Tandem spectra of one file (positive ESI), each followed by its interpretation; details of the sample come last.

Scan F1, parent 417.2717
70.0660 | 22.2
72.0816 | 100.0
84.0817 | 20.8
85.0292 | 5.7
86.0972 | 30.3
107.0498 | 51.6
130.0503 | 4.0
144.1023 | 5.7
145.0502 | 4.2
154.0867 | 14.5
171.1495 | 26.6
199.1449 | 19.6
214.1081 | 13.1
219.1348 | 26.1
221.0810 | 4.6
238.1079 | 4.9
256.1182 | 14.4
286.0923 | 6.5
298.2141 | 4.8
Best ion formula, uncertain: C19H37N4O6+. (p = 0.63). Observed at 5.4 min.
Assigned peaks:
- 298.2141 C15H28N3O3+
- 256.1182 C10H16N4O4+•
- 219.1348 C9H19N2O4+
- 214.1081 C10H16NO4+
- 199.1449 C10H19N2O2+
- 171.1495 C9H19N2O+
- 154.0867 C8H12NO2+
- 145.0502 C6H9O4+
- 144.1023 C7H14NO2+
- 130.0503 C5H8NO3+
- 107.0498 C7H7O+
- 86.0972 C5H12N+
- 85.0292 C4H5O2+
- 84.0817 C5H10N+
- 72.0816 C4H10N+
- 70.0660 C4H8N+

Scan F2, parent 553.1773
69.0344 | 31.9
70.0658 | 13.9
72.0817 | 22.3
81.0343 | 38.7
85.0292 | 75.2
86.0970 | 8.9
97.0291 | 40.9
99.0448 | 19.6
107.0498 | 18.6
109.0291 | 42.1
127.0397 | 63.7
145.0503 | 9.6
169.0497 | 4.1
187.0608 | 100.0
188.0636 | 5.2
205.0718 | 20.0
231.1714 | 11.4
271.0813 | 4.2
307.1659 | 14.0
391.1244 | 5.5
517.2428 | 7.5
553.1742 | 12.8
By mass alone: 145.0503 C6H9O4+, 127.0397 C6H7O3+, 109.0291 C6H5O2+, 107.0498 C7H7O+, 99.0448 C5H7O2+, 97.0291 C5H5O2+, 86.0970 C5H12N+, 85.0292 C4H5O2+, 81.0343 C5H5O+, 70.0658 C4H8N+. No confident formula. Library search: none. Observed at 5.4 min.

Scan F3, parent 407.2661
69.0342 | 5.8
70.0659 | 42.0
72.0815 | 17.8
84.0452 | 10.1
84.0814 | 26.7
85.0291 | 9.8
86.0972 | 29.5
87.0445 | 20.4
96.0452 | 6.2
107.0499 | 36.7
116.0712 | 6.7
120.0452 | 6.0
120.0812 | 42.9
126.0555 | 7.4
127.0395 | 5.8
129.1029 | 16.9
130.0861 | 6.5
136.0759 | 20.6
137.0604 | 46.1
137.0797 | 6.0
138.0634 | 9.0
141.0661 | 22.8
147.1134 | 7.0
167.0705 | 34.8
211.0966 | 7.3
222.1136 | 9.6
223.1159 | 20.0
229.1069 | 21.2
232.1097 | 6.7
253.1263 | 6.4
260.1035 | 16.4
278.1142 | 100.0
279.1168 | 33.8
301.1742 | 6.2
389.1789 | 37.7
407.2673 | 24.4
By mass alone: 147.1134 C6H15N2O2+, 137.0604 C8H9O2+, 136.0759 C8H10NO+, 129.1029 C6H13N2O+, 127.0395 C6H7O3+, 126.0555 C6H8NO2+, 120.0812 C8H10N+, 116.0712 C5H10NO2+, 107.0499 C7H7O+, 96.0452 C5H6NO+, 87.0445 C4H7O2+, 86.0972 C5H12N+, 85.0291 C4H5O2+, 84.0814 C5H10N+, 84.0452 C4H6NO+, 72.0815 C4H10N+, 70.0659 C4H8N+, 69.0342 C4H5O+. Commonly read as 136.0759 (tyrosine immonium), 120.0812 (phenylalanine immonium), 86.0972 (leucine or isoleucine immonium), though other structures fit. Ranked ion formulas (unconfirmed): C21H35N4O4+, score 0.31. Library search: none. Observed at 5.5 min.

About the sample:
Sample origin: Cyrtopodium glutiniferum
Acquired on: Q Exactive Plus
Preparation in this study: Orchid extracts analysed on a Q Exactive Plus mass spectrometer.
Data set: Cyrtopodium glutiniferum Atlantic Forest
